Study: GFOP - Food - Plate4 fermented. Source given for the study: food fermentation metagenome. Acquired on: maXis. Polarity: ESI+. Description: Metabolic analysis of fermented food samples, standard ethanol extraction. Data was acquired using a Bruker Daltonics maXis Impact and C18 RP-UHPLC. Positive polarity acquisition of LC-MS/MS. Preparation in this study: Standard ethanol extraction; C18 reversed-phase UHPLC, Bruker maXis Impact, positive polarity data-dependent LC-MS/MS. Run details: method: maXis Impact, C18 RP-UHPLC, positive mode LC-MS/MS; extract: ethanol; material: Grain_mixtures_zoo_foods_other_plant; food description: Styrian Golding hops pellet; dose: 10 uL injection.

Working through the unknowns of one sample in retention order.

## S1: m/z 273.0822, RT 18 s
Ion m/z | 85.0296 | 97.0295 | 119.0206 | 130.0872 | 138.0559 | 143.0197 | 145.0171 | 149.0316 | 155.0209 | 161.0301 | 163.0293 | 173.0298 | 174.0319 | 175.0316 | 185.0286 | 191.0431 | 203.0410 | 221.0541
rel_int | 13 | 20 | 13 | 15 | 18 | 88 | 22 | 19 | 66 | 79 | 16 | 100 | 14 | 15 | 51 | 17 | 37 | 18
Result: Fragments with one fitting formula: 85.0296 C4H5O2+. No formula scored well. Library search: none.

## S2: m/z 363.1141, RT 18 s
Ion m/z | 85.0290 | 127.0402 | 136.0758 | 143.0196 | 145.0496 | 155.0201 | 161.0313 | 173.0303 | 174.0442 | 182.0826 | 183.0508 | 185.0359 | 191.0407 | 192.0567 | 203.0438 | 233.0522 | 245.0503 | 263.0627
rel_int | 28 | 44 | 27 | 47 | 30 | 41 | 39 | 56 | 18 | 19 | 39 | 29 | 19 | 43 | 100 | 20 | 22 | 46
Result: Losses from the precursor: C6H12O6 to 183.0508. Fragments with one fitting formula: 127.0402 C6H7O3+, 85.0290 C4H5O2+. No formula scored well. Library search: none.

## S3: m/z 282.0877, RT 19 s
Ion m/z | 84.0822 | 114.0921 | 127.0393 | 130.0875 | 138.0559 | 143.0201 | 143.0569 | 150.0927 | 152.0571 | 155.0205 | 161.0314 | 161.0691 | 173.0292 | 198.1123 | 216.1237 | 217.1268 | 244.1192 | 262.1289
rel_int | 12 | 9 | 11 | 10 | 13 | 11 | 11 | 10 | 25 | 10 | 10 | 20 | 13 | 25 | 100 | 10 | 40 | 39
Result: Fragments with one fitting formula: 150.0927 C9H12NO+, 138.0559 C7H8NO2+, 130.0875 C6H12NO2+. No formula scored well. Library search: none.

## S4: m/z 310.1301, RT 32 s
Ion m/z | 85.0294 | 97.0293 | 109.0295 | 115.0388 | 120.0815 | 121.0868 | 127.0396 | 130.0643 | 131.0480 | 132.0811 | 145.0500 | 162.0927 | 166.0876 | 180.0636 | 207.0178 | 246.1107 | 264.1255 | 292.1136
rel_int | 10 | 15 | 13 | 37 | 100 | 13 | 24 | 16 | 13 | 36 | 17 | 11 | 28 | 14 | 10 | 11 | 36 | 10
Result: Losses from the precursor: CH2O2 to 264.1255. Main product ions: 132.0811 C9H10N+, 120.0815 C8H10N+, 115.0388 C5H7O3+. Likely formula C15H19NO6 ([M+H]+, ion C15H20NO6+). Likely class: Carboxylic acids and derivatives.

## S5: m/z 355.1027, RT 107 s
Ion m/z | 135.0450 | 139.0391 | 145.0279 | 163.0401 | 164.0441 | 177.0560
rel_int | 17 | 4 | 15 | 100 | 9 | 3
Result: Assigned ions: 163.0401 C9H7O3+, 139.0391 C7H7O3+, 135.0450 C8H7O2+. [M+H]+ of C16H18O9; best candidate, uncertain: Chlorogenic Acid, O=C(C=Cc1ccc(O)c(O)c1)OC1CC(O)(C(=O)O)CC(O)C1O. Likely class: Cinnamic acids and derivatives.
Structure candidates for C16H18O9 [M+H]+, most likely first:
- Chlorogenic Acid, O=C(C=Cc1ccc(O)c(O)c1)OC1CC(O)(C(=O)O)CC(O)C1O (0.64)
- Cryptochlorogenic acid, O=C(C=Cc1ccc(O)c(O)c1)OC1C(O)CC(O)(C(=O)O)CC1O (0.04)
- not listed (0.32)

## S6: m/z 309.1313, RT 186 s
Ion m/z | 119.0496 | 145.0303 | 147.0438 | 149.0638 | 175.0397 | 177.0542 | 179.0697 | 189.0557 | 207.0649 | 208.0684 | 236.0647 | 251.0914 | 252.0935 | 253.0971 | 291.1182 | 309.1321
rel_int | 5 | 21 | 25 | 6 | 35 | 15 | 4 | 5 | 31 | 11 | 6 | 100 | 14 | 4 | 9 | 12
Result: Likely formula C14H22O6 ([M+Na]+, ion C14H22NaO6+). This ion alone may not settle the call.

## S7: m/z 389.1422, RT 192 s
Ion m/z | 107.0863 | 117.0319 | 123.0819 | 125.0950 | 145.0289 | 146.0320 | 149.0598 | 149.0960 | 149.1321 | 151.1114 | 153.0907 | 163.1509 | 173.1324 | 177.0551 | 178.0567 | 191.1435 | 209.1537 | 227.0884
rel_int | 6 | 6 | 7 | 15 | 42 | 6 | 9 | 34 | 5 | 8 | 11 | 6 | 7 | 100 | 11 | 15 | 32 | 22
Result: Losses from the precursor: C6H10O5 to 227.0884. Fragments with one fitting formula: 123.0819 C8H11O+, 107.0863 C8H11+. No formula scored well. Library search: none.

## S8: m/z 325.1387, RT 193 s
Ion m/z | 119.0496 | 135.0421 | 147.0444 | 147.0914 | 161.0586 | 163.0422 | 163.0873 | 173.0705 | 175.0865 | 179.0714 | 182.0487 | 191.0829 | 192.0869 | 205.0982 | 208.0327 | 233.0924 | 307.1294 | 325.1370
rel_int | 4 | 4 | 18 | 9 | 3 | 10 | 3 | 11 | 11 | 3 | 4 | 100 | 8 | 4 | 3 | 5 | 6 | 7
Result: Peaks explained: 191.0829 C10H11N2O2+, 147.0444 C9H7O2+. [M+H]+ of C15H20N2O6, probably Quinoxalinedione + 2Methyl +, Cc1cc2[nH]c(=O)c(=O)n(CC(O)C(O)C(O)CO)c2cc1C. Likely class: Diazanaphthalenes.
Structure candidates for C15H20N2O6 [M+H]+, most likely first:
- Quinoxalinedione + 2Methyl +, Cc1cc2[nH]c(=O)c(=O)n(CC(O)C(O)C(O)CO)c2cc1C (0.76)
- Cc1cc2[nH]c(=O)c(=O)[nH]c2c(CC(O)C(O)C(O)CO)c1C (0.05)
- not listed (0.19)

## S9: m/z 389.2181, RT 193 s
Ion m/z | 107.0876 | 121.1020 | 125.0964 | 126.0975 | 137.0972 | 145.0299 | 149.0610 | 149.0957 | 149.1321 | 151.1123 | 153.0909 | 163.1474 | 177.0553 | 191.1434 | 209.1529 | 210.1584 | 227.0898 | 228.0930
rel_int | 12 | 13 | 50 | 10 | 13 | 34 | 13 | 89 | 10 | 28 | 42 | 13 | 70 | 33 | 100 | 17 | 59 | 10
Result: Fragments with one fitting formula: 137.0972 C9H13O+, 121.1020 C9H13+. No formula scored well. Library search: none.

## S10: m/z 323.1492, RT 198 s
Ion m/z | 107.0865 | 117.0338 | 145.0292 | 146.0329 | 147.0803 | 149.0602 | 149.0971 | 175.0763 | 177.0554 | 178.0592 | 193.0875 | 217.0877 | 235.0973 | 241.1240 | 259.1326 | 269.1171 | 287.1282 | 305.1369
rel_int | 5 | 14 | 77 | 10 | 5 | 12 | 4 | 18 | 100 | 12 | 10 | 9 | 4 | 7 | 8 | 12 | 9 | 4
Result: Losses from the precursor: 3 H2O to 269.1171. Likely formula C17H22O6 ([M+H]+, ion C17H23O6+).

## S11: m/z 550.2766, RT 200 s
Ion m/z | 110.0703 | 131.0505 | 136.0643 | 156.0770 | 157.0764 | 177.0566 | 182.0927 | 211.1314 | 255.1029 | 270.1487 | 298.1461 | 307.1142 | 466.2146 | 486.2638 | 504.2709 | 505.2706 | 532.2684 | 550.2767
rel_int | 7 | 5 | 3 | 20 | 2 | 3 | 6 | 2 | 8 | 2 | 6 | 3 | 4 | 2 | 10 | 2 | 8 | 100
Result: Losses from the precursor: H2O to 532.2684, CH2O2 to 504.2709. Fragments with one fitting formula: 157.0764 C10H9N2+, 156.0770 C6H10N3O2+. No formula scored well. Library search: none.

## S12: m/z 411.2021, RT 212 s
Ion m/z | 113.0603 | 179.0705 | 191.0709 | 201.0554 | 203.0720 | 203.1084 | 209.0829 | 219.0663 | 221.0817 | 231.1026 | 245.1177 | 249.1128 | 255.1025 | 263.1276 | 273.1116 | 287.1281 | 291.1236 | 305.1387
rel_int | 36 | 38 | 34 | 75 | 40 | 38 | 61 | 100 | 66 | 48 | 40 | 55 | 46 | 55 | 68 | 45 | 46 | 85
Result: Main product ions: 305.1387 C17H21O5+, 249.1128 C14H17O4+, 221.0817 C12H13O4+, 219.0663 C12H11O4+, 209.0829 C11H13O4+, 201.0554 C12H9O3+. Likely formula C21H30O8 ([M+H]+, ion C21H31O8+).

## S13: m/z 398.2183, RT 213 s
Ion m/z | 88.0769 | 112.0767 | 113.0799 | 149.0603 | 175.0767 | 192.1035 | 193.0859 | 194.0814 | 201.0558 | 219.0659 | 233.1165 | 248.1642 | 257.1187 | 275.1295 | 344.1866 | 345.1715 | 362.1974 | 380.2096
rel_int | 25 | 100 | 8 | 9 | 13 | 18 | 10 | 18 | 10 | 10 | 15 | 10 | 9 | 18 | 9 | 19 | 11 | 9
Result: Losses from the precursor: 2 H2O to 362.1974. Ion formula probably C20H32NO7+. This ion alone may not settle the call.

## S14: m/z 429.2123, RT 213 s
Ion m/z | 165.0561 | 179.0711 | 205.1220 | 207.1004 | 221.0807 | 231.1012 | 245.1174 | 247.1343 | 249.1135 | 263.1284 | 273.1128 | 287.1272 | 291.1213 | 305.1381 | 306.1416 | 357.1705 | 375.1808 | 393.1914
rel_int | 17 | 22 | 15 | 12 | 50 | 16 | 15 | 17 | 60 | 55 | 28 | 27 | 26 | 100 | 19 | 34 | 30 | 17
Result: Losses from the precursor: 2 H2O to 393.1914, 3 H2O to 375.1808. Fragment formulas: 357.1705 C21H25O5+, 263.1284 C15H19O4+, 249.1135 C14H17O4+. Likely formula C21H32O9 ([M+H]+, ion C21H33O9+).

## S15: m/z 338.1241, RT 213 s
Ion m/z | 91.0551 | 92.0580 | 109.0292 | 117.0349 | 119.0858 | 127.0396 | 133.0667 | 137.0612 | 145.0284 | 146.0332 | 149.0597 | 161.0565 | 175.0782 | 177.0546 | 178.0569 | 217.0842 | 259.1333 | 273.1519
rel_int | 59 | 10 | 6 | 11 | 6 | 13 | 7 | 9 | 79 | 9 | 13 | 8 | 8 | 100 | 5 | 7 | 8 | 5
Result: Main product ions: 177.0546 C10H9O3+, 149.0597 C9H9O2+, 145.0284 C9H5O2+, 91.0551 C7H7+. Ion formula probably C16H20NO7+.

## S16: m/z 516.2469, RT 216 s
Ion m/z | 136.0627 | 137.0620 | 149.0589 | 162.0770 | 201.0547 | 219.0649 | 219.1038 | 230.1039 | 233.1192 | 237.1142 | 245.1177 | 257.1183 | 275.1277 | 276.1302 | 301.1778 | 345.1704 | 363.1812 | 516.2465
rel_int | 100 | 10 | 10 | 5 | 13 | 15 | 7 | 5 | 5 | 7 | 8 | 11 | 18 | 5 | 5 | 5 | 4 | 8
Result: Ion formula probably C25H34N5O7+. This ion alone may not settle the call.

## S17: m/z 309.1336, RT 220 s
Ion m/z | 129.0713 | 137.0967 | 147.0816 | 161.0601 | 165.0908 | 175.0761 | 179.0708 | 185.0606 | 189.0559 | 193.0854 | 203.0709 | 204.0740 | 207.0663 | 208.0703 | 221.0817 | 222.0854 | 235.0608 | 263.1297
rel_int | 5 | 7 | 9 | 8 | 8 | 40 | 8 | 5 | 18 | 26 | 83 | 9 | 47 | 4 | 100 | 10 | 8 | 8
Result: Fragments: 221.0817 C12H13O4+, 207.0663 C11H11O4+, 203.0709 C12H11O3+, 189.0559 C11H9O3+, 175.0761 C11H11O2+, 147.0816 C10H11O+. Likely formula C16H20O6 ([M+H]+, ion C16H21O6+).

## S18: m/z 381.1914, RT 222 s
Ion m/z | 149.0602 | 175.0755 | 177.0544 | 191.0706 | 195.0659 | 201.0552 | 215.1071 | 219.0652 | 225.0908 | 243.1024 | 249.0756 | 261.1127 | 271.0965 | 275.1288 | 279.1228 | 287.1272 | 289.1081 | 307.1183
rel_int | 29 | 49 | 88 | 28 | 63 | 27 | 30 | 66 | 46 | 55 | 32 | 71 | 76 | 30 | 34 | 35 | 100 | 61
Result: Fragments: 261.1127 C15H17O4+, 219.0652 C12H11O4+. Ion formula probably C20H29O7+.
Structure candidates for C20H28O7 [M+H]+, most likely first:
- C=C1C(=O)OC2C=C(C)C3(O)CC(O)C(C)(CC(OC(=O)C(C)CC)C12)O3 (0.04)
- CCC(C)C(=O)OC1C2=C(C)C(=O)OC2(O)CC23OC2CC(O)C(C)C13C (0.04)
- C=C1C(=O)OC2C=C(CO)C(OC)CC3OC3(C)CC(OC(=O)C(C)C)C12 (0.04)
- not listed (0.88)

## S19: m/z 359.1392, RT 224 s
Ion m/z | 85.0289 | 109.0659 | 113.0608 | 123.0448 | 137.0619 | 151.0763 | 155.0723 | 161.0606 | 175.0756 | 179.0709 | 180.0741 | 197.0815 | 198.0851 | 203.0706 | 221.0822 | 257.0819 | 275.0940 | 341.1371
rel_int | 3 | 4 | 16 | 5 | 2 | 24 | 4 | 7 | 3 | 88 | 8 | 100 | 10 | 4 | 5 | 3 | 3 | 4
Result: Fragments with one fitting formula: 123.0448 C7H7O2+, 113.0608 C6H9O2+. No formula scored well. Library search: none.

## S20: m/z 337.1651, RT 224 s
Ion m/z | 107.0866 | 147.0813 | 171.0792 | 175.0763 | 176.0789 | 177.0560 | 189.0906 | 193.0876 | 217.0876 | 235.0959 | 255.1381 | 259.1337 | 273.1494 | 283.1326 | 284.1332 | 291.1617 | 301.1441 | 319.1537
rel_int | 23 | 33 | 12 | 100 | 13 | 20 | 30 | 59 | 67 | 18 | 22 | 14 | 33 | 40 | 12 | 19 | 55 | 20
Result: Losses from the precursor: 2 H2O to 301.1441, CH2O2 + H2O to 273.1494. Assigned ions: 301.1441 C18H21O4+, 273.1494 C17H21O3+, 217.0876 C13H13O3+, 193.0876 C11H13O3+, 175.0763 C11H11O2+, 147.0813 C10H11O+. Likely formula C18H24O6 ([M+H]+, ion C18H25O6+).

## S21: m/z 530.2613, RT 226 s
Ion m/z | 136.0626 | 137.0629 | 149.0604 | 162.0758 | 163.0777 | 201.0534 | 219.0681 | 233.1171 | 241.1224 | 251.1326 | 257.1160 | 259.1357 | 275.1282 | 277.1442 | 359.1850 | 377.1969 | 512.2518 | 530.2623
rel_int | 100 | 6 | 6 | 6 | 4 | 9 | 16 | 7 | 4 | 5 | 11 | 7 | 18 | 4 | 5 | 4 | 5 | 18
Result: Assigned ions: 275.1282 C16H19O4+, 136.0626 C5H6N5+. Ion formula probably C26H36N5O7+.

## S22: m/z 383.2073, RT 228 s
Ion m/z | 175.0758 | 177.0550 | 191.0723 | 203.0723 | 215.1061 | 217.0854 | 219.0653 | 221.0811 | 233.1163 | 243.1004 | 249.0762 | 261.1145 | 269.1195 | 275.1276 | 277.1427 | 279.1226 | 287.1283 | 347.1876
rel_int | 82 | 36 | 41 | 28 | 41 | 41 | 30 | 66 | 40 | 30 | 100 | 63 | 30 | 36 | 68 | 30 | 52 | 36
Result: Losses from the precursor: 2 H2O to 347.1876. Peaks explained: 287.1283 C17H19O4+, 221.0811 C12H13O4+, 175.0758 C11H11O2+. Likely formula C20H30O7 ([M+H]+, ion C20H31O7+).

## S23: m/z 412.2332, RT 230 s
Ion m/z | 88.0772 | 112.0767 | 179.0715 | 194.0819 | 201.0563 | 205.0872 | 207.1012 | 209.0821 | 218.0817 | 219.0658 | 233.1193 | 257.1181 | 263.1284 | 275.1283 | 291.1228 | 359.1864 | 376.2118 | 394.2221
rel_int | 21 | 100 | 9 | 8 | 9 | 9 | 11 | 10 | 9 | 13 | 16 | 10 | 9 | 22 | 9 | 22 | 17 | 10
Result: Losses from the precursor: H2O to 394.2221, 2 H2O to 376.2118. Fragments with one fitting formula: 112.0767 C6H10NO+. No formula scored well. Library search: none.

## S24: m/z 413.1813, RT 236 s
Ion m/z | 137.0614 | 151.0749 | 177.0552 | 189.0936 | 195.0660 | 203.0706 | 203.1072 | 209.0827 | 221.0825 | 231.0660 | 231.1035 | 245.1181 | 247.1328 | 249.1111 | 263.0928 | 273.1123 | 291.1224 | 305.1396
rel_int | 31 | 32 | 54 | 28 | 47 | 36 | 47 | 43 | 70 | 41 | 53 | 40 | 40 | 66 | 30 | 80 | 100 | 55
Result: Fragment formulas: 305.1396 C17H21O5+, 231.1035 C14H15O3+, 221.0825 C12H13O4+, 203.1072 C13H15O2+, 195.0660 C10H11O4+, 177.0552 C10H9O3+. Ion formula probably C20H29O9+.

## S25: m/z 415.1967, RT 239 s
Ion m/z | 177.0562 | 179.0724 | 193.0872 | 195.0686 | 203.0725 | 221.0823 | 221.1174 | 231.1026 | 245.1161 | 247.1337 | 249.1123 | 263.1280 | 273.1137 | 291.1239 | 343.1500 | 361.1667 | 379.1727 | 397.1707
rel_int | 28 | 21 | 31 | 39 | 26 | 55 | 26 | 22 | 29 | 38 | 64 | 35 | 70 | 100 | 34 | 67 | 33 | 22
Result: Losses from the precursor: 3 H2O to 361.1667. No formula scored well. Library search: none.
